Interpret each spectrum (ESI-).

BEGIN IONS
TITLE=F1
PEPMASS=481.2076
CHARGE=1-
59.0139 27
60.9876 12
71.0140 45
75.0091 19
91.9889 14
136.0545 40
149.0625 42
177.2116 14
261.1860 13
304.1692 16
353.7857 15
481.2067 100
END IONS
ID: Ion C24H33O10-, likely [M-H]- of C24H34O10; structure open. Observed at 2.8 min. Collision energy 53.

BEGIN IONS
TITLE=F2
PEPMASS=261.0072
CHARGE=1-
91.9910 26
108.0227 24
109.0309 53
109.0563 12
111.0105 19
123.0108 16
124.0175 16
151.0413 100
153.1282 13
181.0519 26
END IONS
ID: Tentative composition C9H9O7S-. This ion alone may not settle the call. Observed at 2.8 min. Collision energy 53.

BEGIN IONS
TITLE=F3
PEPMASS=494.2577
79.9578 100
80.9656 14 HO3S-
106.9822 13
124.0094 5
494.2580 80 precursor
END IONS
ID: Ion C26H40NO6S-, likely [M-H]- of C26H41NO6S; structure open. Observed at 2.9 min. Collision energy 53.
Possible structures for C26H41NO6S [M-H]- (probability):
- CC(=CCC(=O)NCCS(=O)(=O)O)C1CCC2C3C(O)CC4CC(=O)CCC4(C)C3CCC12C, p=0.06
- CC(CCC(=O)NCCS(=O)(=O)O)C1CCC2C3C=CC4CC(=O)CCC4(C)C3CC(O)C12C (in silico), p=0.04
- none of these, p=0.90

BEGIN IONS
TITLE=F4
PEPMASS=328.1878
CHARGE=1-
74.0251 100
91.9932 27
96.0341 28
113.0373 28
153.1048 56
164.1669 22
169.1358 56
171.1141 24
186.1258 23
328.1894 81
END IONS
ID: Small ions: 171.1141 C8H15N2O2-, 74.0251 C2H4NO2-. Observed at 2.9 min. Collision energy 53.

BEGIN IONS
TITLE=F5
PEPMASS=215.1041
53.9085 14
55.9269 16
58.0297 100 C2H4NO-
59.0511 16 C3H7O-
91.9897 19
157.0631 20
173.0943 25 C7H13N2O3- (loss of C2H2O)
202.2308 22
215.1048 29 precursor
END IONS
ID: Tentatively 2,5-Bis(acetylamino)pentanoic acid, CC(=O)NCCCC(NC(C)=O)C(=O)O (C9H16N2O4, [M-H]-). This scan alone may not settle the call. Observed at 2.9 min. Collision energy 53.
Possible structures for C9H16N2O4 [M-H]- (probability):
- 2,5-Bis(acetylamino)pentanoic acid, CC(=O)NCCCC(NC(C)=O)C(=O)O, p=0.67
- none of these, p=0.33

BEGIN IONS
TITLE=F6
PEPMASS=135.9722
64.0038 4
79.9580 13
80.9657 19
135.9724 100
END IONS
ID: Reads as inorganic or metal-containing ion. This scan alone may not settle the call. Observed at 2.9 min. Collision energy 53.

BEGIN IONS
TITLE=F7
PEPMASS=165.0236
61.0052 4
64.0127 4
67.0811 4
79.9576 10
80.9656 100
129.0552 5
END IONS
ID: Reads as inorganic or metal-containing ion. Observed at 2.9 min. Collision energy 53.

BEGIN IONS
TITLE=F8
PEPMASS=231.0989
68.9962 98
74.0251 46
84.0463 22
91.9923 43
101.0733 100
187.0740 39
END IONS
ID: Ion C9H15N2O5-, likely [M-H]- of C9H16N2O5; structure open. Observed at 2.9 min. Collision energy 53.

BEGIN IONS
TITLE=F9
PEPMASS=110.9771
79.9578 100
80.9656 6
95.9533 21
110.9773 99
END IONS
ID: Reads as inorganic or metal-containing ion. Observed at 3.0 min. Collision energy 53.

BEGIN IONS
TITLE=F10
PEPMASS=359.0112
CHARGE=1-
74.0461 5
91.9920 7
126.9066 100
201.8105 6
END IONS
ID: Reads as inorganic or metal-containing ion. Observed at 3.1 min. Collision energy 53.

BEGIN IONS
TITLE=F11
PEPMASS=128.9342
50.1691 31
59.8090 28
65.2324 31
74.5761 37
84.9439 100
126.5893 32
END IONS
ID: Reads as inorganic or metal-containing ion. This scan alone may not settle the call. Observed at 3.1 min. Collision energy 53.

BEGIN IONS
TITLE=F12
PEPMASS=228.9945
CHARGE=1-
68.9958 100 CF3-
112.9871 30
182.9897 8 C3HF6O2- (loss of CH2O2)
END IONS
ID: Tentative composition C4H3F6O4-. Observed at 3.1 min. Collision energy 53.

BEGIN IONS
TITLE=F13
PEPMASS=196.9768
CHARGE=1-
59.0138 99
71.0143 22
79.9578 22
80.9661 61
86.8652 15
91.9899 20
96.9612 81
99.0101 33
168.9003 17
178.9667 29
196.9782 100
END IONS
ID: Losses from the precursor: H2O to 178.9667. Small ions: 71.0143 C3H3O2-, 59.0138 C2H3O2-. Observed at 3.1 min. Collision energy 53.

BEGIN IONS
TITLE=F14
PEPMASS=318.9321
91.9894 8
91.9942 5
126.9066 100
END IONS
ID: Reads as inorganic or metal-containing ion. Observed at 3.2 min. Collision energy 53.

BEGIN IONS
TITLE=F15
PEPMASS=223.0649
52.6662 10
58.5120 10
63.4864 11
76.6901 10
80.9657 100 HO3S-
91.9909 53
166.7102 13
168.8792 12
END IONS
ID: Ion C8H15O5S-, likely [M-H]- of C8H16O5S; structure open. This scan alone may not settle the call. Observed at 3.2 min. Collision energy 53.

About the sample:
Organism: Mus musculus
Mass spectrometer: Thermo Q Exactive Orbitrap
Material: duodenum intestinal content
Dose: 3 µg per mouse
Time: 4 h after injection
Treatment: intracerebroventricular leptin
Run details: treatment group: Leptin; chromatography: HILIC; Merck SeQuant ZIC-HILIC (150 x 2.1 mm, 5 µm)
Dataset: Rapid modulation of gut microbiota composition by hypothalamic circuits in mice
